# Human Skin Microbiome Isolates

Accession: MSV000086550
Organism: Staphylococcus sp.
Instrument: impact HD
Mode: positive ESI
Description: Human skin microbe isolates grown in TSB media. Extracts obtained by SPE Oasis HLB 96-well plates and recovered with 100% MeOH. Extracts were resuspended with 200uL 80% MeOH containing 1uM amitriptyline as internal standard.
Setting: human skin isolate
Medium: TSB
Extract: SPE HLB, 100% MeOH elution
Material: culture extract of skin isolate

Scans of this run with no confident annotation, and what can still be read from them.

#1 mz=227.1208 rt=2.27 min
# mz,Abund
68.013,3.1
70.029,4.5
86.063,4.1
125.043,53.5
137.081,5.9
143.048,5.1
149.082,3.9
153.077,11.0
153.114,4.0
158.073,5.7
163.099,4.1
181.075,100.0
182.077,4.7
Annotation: No formula scored well. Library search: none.

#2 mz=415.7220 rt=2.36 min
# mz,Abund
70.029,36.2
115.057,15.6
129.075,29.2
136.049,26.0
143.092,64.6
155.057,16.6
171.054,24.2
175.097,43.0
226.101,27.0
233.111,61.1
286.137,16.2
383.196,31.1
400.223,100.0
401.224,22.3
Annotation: By mass alone: 70.029 C3H4NO+. No formula scored well. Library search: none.

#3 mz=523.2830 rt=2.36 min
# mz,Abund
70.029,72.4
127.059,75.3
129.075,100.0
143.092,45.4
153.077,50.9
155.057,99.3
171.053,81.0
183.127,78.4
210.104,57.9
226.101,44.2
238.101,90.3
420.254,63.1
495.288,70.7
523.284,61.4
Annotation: Losses from the precursor: CO to 495.288. By mass alone: 153.077 C6H9N4O+, 70.029 C3H4NO+. No formula scored well. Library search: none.
